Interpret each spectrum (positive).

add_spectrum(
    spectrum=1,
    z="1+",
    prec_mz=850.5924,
    data={60.0803: 3, 86.0956: (13, "C5H12N+"), 124.9990: (7, "C2H6O4P+"), 184.0724: (100, "C5H15NO4P+"), 185.0756: 14, 186.0769: 7}
)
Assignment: A weak lead: PC 40:6;O, C48H84NO9P, [M+H]+. (p = 0.68). Retention time: 931 s.

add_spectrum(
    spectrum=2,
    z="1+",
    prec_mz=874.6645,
    data={60.0803: 3, 71.0722: 4, 86.0956: (27, "C5H12N+"), 104.1063: 4, 124.9988: (11, "C2H6O4P+"), 146.9805: 3, 162.9548: 11, 184.0723: (100, "C5H15NO4P+")}
)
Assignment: Ion C52H93NO7P+, likely [M+H]+ of C52H92NO7P; structure open. This scan alone may not settle the call. (p = 0.76). Retention time: 929 s.

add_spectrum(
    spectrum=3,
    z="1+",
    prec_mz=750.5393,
    data={57.0693: (9, "C4H9+"), 67.0536: (16, "C5H7+"), 69.0692: (8, "C5H9+"), 79.0534: (8, "C6H7+"), 81.0691: (18, "C6H9+"), 86.0955: (40, "C5H12N+"), 91.0533: (10, "C7H7+"), 93.0690: (9, "C7H9+"), 95.0846: (19, "C7H11+"), 109.1002: (8, "C8H13+"), 119.0845: (8, "C9H11+"), 146.9806: 100, 294.3142: (9, "C20H40N+"), 361.2722: (20, "C23H37O3+"), 392.2911: (9, "C27H38NO+"), 547.4702: 11, 569.4521: (28, "C37H61O4+"), 693.4435: 6}
)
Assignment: Composition C43H77NO7P+; not identified further. Likely class: Glycerophospholipids. (p = 0.92). Retention time: 978 s.

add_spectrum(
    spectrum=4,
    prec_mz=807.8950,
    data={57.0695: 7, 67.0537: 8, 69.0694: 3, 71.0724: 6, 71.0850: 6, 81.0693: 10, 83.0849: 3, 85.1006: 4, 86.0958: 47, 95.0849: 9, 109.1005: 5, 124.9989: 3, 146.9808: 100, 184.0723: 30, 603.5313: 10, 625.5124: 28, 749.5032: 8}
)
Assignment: By mass alone: 95.0849 C7H11+, 86.0958 C5H12N+, 81.0693 C6H9+, 71.0850 C5H11+, 67.0537 C5H7+, 57.0695 C4H9+. No confident formula. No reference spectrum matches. Retention time: 922 s.

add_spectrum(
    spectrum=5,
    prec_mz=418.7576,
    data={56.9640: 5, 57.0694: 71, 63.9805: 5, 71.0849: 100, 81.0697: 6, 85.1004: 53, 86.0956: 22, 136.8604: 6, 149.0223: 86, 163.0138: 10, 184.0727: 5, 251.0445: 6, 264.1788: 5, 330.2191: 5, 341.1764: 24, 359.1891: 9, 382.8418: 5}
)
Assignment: By mass alone: 86.0956 C5H12N+, 85.1004 C6H13+, 81.0697 C6H9+, 71.0849 C5H11+, 57.0694 C4H9+. No confident formula. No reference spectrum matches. Retention time: 909 s.

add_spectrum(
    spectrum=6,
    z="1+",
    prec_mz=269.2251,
    data={55.0538: (29, "C4H7+"), 69.0693: (57, "C5H9+"), 81.0692: (89, "C6H9+"), 82.0724: 39, 93.0692: (100, "C7H9+"), 94.0724: 47, 95.0847: (56, "C7H11+"), 96.0881: 26, 107.0847: (55, "C8H11+"), 108.0880: 31, 119.0847: (42, "C9H11+"), 120.0883: 35, 121.1002: (37, "C9H13+"), 122.1036: 28, 133.1005: (30, "C10H13+"), 158.1037: 28, 200.1507: 34, 214.1659: 39}
)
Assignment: Ion formula probably C20H29+. (p = 0.59). Retention time: 977 s.

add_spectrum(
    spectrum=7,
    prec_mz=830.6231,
    data={55.0538: 3, 60.0806: 4, 71.0723: 5, 86.0957: (34, "C5H12N+"), 103.8492: 3, 104.1062: (7, "C5H14NO+"), 124.9990: (10, "C2H6O4P+"), 184.0724: (100, "C5H15NO4P+"), 185.0755: 8, 186.0770: 5, 506.3586: 4, 528.3456: 5}
)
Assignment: Ion formula probably C46H89NO9P+. This ion alone may not settle the call. (p = 0.77). Retention time: 963 s.

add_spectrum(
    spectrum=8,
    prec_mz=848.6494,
    data={60.0804: 3, 71.0724: 6, 86.0958: (43, "C5H12N+"), 124.9990: (9, "C2H6O4P+"), 146.9809: 22, 184.0724: (100, "C5H15NO4P+"), 665.5084: (32, "C39H72NO5P+•"), 666.5116: 4, 789.4992: 5}
)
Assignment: Ion C50H91NO7P+, likely [M+H]+ of C50H90NO7P; structure open. (p = 0.84). Retention time: 933 s.

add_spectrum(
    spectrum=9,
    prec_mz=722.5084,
    data={60.0802: (100, "C3H10N+"), 86.0956: (9, "C5H12N+"), 184.0721: (45, "C5H15NO4P+"), 185.0753: 11, 186.0761: 5, 266.2833: 3, 359.2554: 3}
)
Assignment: Ion formula probably C41H73NO7P+. Likely class: Glycerophospholipids. (p = 0.75). Retention time: 930 s.

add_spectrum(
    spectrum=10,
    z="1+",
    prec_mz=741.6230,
    data={60.0802: 4, 86.0956: (19, "C5H12N+"), 104.1062: 4, 124.9989: (9, "C2H6O4P+"), 184.0724: (100, "C5H15NO4P+"), 236.2363: (10, "C16H30N+")}
)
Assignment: A weak lead: SM 38:1;O2, C43H87N2O6P, [M+H-H2O]+. (p = 0.58). Retention time: 993 s.

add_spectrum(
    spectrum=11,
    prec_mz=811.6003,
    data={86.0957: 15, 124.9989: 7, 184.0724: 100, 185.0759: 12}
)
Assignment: Probably PC 38:4, C46H84NO8P, as [M+H]+. The selected precursor is its M+1 isotope peak. (p = 0.86). Retention time: 943 s.

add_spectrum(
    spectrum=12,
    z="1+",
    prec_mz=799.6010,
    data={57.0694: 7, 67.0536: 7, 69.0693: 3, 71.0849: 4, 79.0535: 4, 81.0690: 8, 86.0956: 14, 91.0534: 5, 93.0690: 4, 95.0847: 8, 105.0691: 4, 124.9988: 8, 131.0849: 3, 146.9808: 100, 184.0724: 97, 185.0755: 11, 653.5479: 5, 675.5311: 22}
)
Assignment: Ion formula probably C45H85NO8P+. Likely class: Glycerophospholipids. The selected precursor is its M+1 isotope peak. (p = 0.89). Retention time: 934 s.

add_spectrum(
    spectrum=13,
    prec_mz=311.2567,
    data={55.0538: (80, "C4H7+"), 57.0330: (47, "C3H5O+"), 57.0694: (37, "C4H9+"), 67.0536: (40, "C5H7+"), 69.0692: (100, "C5H9+"), 71.0848: (18, "C5H11+"), 79.0533: (18, "C6H7+"), 81.0691: (49, "C6H9+"), 83.0847: (53, "C6H11+"), 93.0689: (24, "C7H9+"), 95.0847: (45, "C7H11+"), 97.1003: (30, "C7H13+"), 107.0849: (12, "C8H11+"), 109.1000: (16, "C8H13+"), 121.1000: (32, "C9H13+"), 123.1161: (10, "C9H15+"), 135.1158: (18, "C10H15+"), 311.2565: (58, "C19H35O3+ precursor")}
)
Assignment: Ion C19H35O3+, likely [M+H-H2O]+ of C19H36O4; structure open. Likely class: Glycerolipids. (p = 0.88). Retention time: 982 s.

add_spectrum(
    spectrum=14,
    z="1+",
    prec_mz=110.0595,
    data={53.0382: (6, "C4H5+ (loss of C2H3NO)"), 54.0460: 11, 55.0538: (10, "C4H7+ (loss of C2HNO)"), 63.0223: (13, "C5H3+ (loss of CH5NO)"), 64.0303: (8, "C5H4+•"), 65.0380: (13, "C5H5+ (loss of CH3NO)"), 67.0411: 22, 68.0489: (5, "C4H6N+ (loss of C2H2O)"), 68.0572: 4, 69.0330: (8, "C4H5O+ (loss of C2H3N)"), 80.0488: (9, "C5H6N+ (loss of CH2O)"), 81.0328: (13, "C5H5O+ (loss of CH3N)"), 82.0406: 32, 82.0644: (26, "C5H8N+ (loss of CO)"), 92.0250: (5, "C6H4O+•"), 95.0358: (9, "C5H5NO+•"), 96.0437: (17, "C5H6NO+ (loss of CH2)"), 110.0592: (100, "C6H8NO+ precursor")}
)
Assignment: Ion C6H8NO+, likely [M+H]+ of C6H7NO; structure open. (p = 0.74). Retention time: 919 s.
Chance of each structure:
1-Methyl-2-pyridone, Cn1ccccc1=O as [M+H]+, p=17%
1-methylpyridin-1-ium-3-ol, C[n+]1cccc(O)c1 as [M]+, p=7%
other, p=76%

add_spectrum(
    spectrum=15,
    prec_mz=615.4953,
    data={55.0538: (15, "C4H7+"), 67.0537: (20, "C5H7+"), 69.0693: (24, "C5H9+"), 81.0692: (39, "C6H9+"), 83.0848: (17, "C6H11+"), 93.0692: (23, "C7H9+"), 95.0848: (32, "C7H11+"), 105.0690: (14, "C8H9+"), 107.0847: (20, "C8H11+"), 109.1002: (15, "C8H13+"), 119.0847: (18, "C9H11+"), 121.1003: (27, "C9H13+"), 133.1002: (16, "C10H13+"), 135.1160: (13, "C10H15+"), 145.1002: (18, "C11H13+"), 264.2671: 30, 597.4857: 13, 615.4956: (100, "C39H67O5+ precursor")}
)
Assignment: Ion C39H67O5+, likely [M+H]+ of C39H66O5; structure open. Likely class: Glycerolipids. This scan alone may not settle the call. (p = 0.81). Retention time: 926 s.

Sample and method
Sample origin: Homo sapiens
Instrument: Orbitrap Fusion Lumos
Preparation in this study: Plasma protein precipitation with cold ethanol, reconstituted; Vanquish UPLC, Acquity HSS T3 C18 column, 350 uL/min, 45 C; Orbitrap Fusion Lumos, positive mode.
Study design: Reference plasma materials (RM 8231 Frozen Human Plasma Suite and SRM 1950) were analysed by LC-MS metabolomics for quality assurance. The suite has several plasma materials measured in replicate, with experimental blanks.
Group: suite 3 material A
Method: C18 HSS T3, positive mode
Material: plasma (NIST RM 8231 suite)
Extract: cold ethanol protein precipitation
Study: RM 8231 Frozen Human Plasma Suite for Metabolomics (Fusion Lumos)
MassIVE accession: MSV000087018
